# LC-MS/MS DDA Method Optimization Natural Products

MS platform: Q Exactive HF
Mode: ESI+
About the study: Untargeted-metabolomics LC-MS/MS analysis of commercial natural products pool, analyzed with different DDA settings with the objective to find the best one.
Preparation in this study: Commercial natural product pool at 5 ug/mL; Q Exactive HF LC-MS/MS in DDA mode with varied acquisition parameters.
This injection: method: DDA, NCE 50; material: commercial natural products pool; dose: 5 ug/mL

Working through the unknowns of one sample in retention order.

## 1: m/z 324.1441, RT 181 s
59.050   5 (C3H7O+)
68.050   13 (C4H6N+)
69.034   11 (C4H5O+)
74.097   7 (C4H12N+)
84.045   14 (C4H6NO+)
102.055   20 (C4H8NO2+)
110.060   7 (C6H8NO+)
111.044   100 (C6H7O2+)
115.039   12 (C5H7O3+)
122.060   8 (C7H8NO+)
125.060   13 (C7H9O2+)
144.065   12 (C6H10NO3+)
145.097   11
146.081   4 (C6H12NO3+)
162.075   6
163.108   32
182.080   11
289.002   4
Interpretation: Ion formula probably C16H22NO6+.

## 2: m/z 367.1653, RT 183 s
144.081   6 (C10H10N+)
148.076   4 (C9H10NO+)
160.076   5 (C10H10NO+)
162.091   4 (C10H12NO+)
167.073   24 (C12H9N+•)
168.081   21 (C12H10N+)
169.089   5
180.081   8 (C13H10N+)
182.097   100 (C13H12N+)
192.081   12 (C14H10N+)
193.089   9
194.098   6 (C14H12N+)
210.091   51 (C14H12NO+)
220.076   5 (C15H10NO+)
252.102   24 (C16H14NO2+)
265.134   11 (C17H17N2O+)
289.134   8 (C19H17N2O+ (loss of C2H6O3))
307.144   7
Interpretation: C21H23N2O4+; most likely C21H22N2O4 as [M+H]+. No structure assigned.

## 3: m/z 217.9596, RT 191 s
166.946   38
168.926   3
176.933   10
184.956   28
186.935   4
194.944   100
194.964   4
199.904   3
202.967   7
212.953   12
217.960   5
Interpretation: Reads as inorganic or metal-containing ion.

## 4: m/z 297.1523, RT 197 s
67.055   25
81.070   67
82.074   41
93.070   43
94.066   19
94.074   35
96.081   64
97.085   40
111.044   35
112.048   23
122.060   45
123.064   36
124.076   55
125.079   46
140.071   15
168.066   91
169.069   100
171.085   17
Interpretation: C15H22NO5+; most likely C15H21NO5 as [M+H]+. No structure assigned. What was isolated is the M+1 isotope of that ion.

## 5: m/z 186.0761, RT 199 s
55.935   32
57.070   14 (C4H9+)
67.055   13 (C5H7+)
70.066   10 (C4H8N+)
72.938   13
79.055   13 (C6H7+)
81.058   13
90.948   19
94.066   69 (C6H8N+ (loss of C2H4O4))
96.081   100 (C6H10N+ (loss of C2H2O4))
113.964   12
122.060   99 (C7H8NO+ (loss of CH2O2 + H2O))
124.076   28 (C7H10NO+ (loss of CH2O3))
128.951   9
140.071   11 (C7H10NO2+ (loss of CH2O2))
150.055   22 (C8H8NO2+ (loss of 2 H2O))
153.034   18
168.066   80 (C8H10NO3+ (loss of H2O))
Interpretation: C8H12NO4+; most likely C8H11NO4 as [M+H]+. No structure assigned.

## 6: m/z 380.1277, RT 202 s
68.050   18 (C4H6N+)
68.997   4
70.066   6 (C4H8N+)
74.097   4 (C4H12N+)
79.055   4 (C6H7+)
91.054   12 (C7H7+)
106.065   100 (C7H8N+)
109.076   5 (C6H9N2+)
114.055   14 (C5H8NO2+)
118.065   11 (C8H8N+)
135.920   4
154.032   5 (C7H8NOS+)
158.027   8 (C6H8NO2S+)
178.086   6 (C10H12NO2+)
217.844   20
266.125   4
303.337   6
Interpretation: Ion formula probably C17H22N3O5S+.

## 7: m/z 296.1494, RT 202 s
67.055   18 (C5H7+)
79.055   11 (C6H7+)
81.070   45 (C6H9+)
91.055   10 (C7H7+)
93.070   41 (C7H9+)
94.066   19 (C6H8N+)
96.081   55 (C6H10N+)
110.060   7 (C6H8NO+)
111.045   27 (C6H7O2+)
122.060   44 (C7H8NO+)
124.076   52 (C7H10NO+)
140.070   11 (C7H10NO2+)
142.086   9 (C7H12NO2+)
148.076   9 (C9H10NO+)
150.055   14 (C8H8NO2+)
168.066   100 (C8H10NO3+)
170.081   14 (C8H12NO3+)
216.892   9
Interpretation: C15H22NO5+; most likely C15H21NO5 as [M+H]+. No structure assigned. Class: Carboxylic acids and derivatives.
Structure candidates for C15H21NO5 [M+H]+, most likely first: CC12OCCC1C(=O)NC2(C(=O)O)C(O)C1C=CCCC1: 17% | CC12OC(=O)C1(C(O)C1C=CCCC1)NC(=O)C2CCO: 13% | something else: 70%

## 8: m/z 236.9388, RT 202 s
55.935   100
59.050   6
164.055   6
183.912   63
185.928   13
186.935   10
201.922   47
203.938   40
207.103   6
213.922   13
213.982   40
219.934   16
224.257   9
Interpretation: Reads as inorganic or metal-containing ion.

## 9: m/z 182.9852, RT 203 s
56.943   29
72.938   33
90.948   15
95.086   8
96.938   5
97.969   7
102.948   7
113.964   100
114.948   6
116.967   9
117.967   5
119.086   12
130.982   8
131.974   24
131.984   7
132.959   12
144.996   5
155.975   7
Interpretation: Reads as inorganic or metal-containing ion.

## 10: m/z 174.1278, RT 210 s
55.935   8
57.071   6 (C4H9+)
71.930   6
89.940   7
106.065   15 (C7H8N+ (loss of C5H8))
118.065   32 (C8H8N+ (loss of C4H8))
131.073   9 (C9H9N+•)
132.081   80 (C9H10N+ (loss of C3H6))
144.080   26
145.077   5
145.088   27 (C10H11N+•)
146.060   6
146.080   23
148.976   6
158.097   17 (C11H12N+ (loss of CH4))
159.104   33 (C11H13N+•)
164.938   5
174.128   100 (C12H16N+ (precursor))
Interpretation: Likely 2,2,4-Trimethyl-1,2-dihydroquinoline, CC1=CC(C)(C)Nc2ccccc21 (C12H15N, [M+H]+). Class: Quinolines and derivatives.
Structure candidates for C12H15N [M+H]+, most likely first: 2,2,4-Trimethyl-1,2-dihydroquinoline, CC1=CC(C)(C)Nc2ccccc21: 87% | something else: 13%

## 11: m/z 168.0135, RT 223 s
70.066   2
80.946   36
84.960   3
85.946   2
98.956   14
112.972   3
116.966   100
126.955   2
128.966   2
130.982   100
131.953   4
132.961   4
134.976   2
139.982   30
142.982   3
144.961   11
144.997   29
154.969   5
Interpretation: Reads as inorganic or metal-containing ion.

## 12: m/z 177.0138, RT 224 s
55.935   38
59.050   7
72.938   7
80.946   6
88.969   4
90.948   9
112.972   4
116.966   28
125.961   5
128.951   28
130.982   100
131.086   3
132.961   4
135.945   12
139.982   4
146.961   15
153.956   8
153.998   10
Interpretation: Reads as inorganic or metal-containing ion.

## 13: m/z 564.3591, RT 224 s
73.065   4 (C4H9O+)
87.044   13 (C4H7O2+)
89.060   100 (C4H9O2+)
133.085   6 (C6H13O3+)
216.996   15
303.327   7
329.931   3
495.810   4
Interpretation: [M+NH4]+ of C24H50O13; best candidate, uncertain: dodecaethylene glycol, OCCOCCOCCOCCOCCOCCOCCOCCOCCOCCOCCOCCO.
Structure candidates for C24H50O13 [M+NH4]+, most likely first: dodecaethylene glycol, OCCOCCOCCOCCOCCOCCOCCOCCOCCOCCOCCOCCO: 55% | something else: 45%

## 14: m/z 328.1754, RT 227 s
67.055   19 (C5H7+)
81.070   6 (C6H9+)
91.055   11 (C7H7+)
93.070   40 (C7H9+)
94.066   22 (C6H8N+)
110.060   6 (C6H8NO+)
111.081   7 (C7H11O+)
122.060   100 (C7H8NO+)
123.068   16 (C7H9NO+•)
124.076   6 (C7H10NO+)
138.091   10 (C8H12NO+)
140.071   18 (C7H10NO2+)
150.055   66 (C8H8NO2+)
154.050   5 (C7H8NO3+)
154.086   11 (C8H12NO2+)
168.066   72 (C8H10NO3+)
182.081   98 (C9H12NO3+)
200.092   13 (C9H14NO4+)
Interpretation: [M+H]+ of C16H25NO6; best candidate, uncertain: COC(=O)C1(C(O)C2C=CCCC2)NC(=O)C(CCO)C1(C)O. Class: Carboxylic acids and derivatives.
Structure candidates for C16H25NO6 [M+H]+, most likely first: COC(=O)C1(C(O)C2C=CCCC2)NC(=O)C(CCO)C1(C)O: 50% | something else: 50%

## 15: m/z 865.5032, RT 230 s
72.081   15 (C4H10N+)
83.050   33 (C5H7O+)
88.076   56 (C4H10NO+)
97.065   18 (C6H9O+)
98.097   95 (C6H12N+)
99.081   20 (C6H11O+)
101.060   27 (C5H9O2+)
114.092   18 (C6H12NO+)
116.071   13 (C5H10NO2+)
142.123   100 (C8H16NO+ (*C1CCC(N(C)C)C(C)O1))
156.102   9 (C8H14NO2+)
167.067   18
174.112   20 (C8H16NO3+)
373.196   9
389.193   35 (C17H29N2O8+)
391.208   21 (C17H31N2O8+)
407.201   16
580.307   13
Interpretation: Likely Spiramycin, COC1C(O)CC(=O)OC(C)CC=CC=CC(OC2CCC(N(C)C)C(C)O2)C(C)CC(CC=O)C1OC1OC(C)C(OC2CC(C)(O)C(O)C(C)O2)C(N(C)C)C1O (C43H74N2O14, [M+Na]+). Class: Organooxygen compounds.
Structure candidates for C43H74N2O14 [M+Na]+, most likely first: Spiramycin, COC1C(O)CC(=O)OC(C)CC=CC=CC(OC2CCC(N(C)C)C(C)O2)C(C)CC(CC=O)C1OC1OC(C)C(OC2CC(C)(O)C(O)C(C)O2)C(N(C)C)C1O: 87% | COC1C(O)CC(=O)OC(C)CC=CC=CC(OC2CCC(N(C)C)C(O)O2)C(C)CC(CC=O)C1OC1OC(C)C(OC2CC(C)(C)C(O)C(C)O2)C(N(C)C)C1O: 4% | something else: 9%

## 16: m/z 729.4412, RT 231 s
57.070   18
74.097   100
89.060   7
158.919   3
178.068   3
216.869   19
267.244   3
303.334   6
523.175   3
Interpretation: Fragments with one fitting formula: 89.060 C4H9O2+, 74.097 C4H12N+, 57.070 C4H9+.

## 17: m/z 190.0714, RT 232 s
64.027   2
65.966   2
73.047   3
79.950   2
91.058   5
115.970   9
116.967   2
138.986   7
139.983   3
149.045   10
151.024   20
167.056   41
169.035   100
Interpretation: Reads as siloxane background ion.

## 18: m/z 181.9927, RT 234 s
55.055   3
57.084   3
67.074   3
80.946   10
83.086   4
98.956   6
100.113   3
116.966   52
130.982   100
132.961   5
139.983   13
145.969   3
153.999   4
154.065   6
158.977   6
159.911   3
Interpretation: Reads as inorganic or metal-containing ion.

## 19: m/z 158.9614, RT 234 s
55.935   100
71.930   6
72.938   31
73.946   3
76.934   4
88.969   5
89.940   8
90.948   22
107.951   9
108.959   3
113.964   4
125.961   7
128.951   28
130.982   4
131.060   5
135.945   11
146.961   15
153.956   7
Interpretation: Reads as inorganic or metal-containing ion.

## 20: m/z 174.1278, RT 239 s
55.935   11
106.065   11 (C7H8N+ (loss of C5H8))
106.935   6
117.057   6
118.065   45 (C8H8N+ (loss of C4H8))
128.951   6
130.065   7 (C9H8N+ (loss of C3H8))
131.073   8
132.081   85 (C9H10N+ (loss of C3H6))
144.081   25 (C10H10N+ (loss of C2H6))
145.089   26 (C10H11N+•)
146.059   10
146.079   25
146.097   5 (C10H12N+ (loss of C2H4))
157.101   6 (C12H13+ (loss of NH3))
158.096   16 (C11H12N+ (loss of CH4))
159.104   31 (C11H13N+•)
174.128   100 (C12H16N+ (precursor))
Interpretation: Likely 2,2,4-Trimethyl-1,2-dihydroquinoline, CC1=CC(C)(C)Nc2ccccc21 (C12H15N, [M+H]+).
Structure candidates for C12H15N [M+H]+, most likely first: 2,2,4-Trimethyl-1,2-dihydroquinoline, CC1=CC(C)(C)Nc2ccccc21: 87% | something else: 13%

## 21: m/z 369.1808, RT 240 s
107.073   9
122.096   9 (C8H12N+)
130.065   10 (C9H8N+)
138.092   19 (C8H12NO+)
144.081   100 (C10H10N+)
156.081   14 (C11H10N+)
168.081   21 (C12H10N+)
170.060   13 (C11H8NO+)
171.092   51 (C11H11N2+)
180.081   9 (C13H10N+)
182.097   20 (C13H12N+)
186.091   14 (C12H12NO+)
196.113   11 (C14H14N+)
209.108   15 (C14H13N2+)
221.107   17 (C15H13N2+)
225.139   72 (C15H17N2+)
293.164   24
309.159   23
Interpretation: C21H25N2O4+; most likely C21H24N2O4 as [M+H]+. No structure assigned.
Structure candidates for C21H24N2O4 [M+H]+, most likely first: COC(=O)C12CCC34CCCN(C=O)C3C1(CC(=O)C4)c1ccccc1N2: 13% | CCC12CC(O)(C(=O)OC)C3=Nc4ccccc4C34CCN(CC3OC31)C42 (in silico): 8% | CCC12CCCN3CC(=O)c4c(n(c5ccccc45)C(O)(C(=O)OC)C1)C32: 4% | something else: 75%

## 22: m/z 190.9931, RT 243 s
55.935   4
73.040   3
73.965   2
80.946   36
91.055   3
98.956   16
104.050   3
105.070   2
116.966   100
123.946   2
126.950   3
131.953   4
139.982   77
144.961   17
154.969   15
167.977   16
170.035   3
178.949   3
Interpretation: Reads as inorganic or metal-containing ion.

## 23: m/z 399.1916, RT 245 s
144.081   100 (C10H10N+)
154.065   8 (C11H8N+)
168.081   23 (C12H10N+)
169.076   16 (C11H9N2+)
196.076   10 (C13H10NO+)
209.108   9 (C14H13N2+)
215.082   13 (C12H11N2O2+)
221.106   15 (C12H15NO3+•)
223.087   20 (C14H11N2O+)
224.094   50 (C14H12N2O+•)
225.103   25 (C14H13N2O+)
227.080   9
229.098   10 (C13H13N2O2+)
237.102   13 (C15H13N2O+)
238.110   7
255.114   24 (C15H15N2O2+)
279.114   7 (C17H15N2O2+)
339.170   8 (C20H23N2O3+ (loss of C2H4O2))
Interpretation: C22H27N2O5+; most likely C22H26N2O5 as [M+H]+. No structure assigned.

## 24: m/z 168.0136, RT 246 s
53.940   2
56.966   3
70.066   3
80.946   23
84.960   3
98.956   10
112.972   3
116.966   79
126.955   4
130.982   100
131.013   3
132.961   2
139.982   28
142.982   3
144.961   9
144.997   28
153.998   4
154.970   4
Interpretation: Reads as inorganic or metal-containing ion.

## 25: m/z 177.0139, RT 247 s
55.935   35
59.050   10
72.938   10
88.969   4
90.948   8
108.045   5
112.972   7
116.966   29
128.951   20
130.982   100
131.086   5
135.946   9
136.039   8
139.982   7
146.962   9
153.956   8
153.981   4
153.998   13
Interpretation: Reads as inorganic or metal-containing ion.
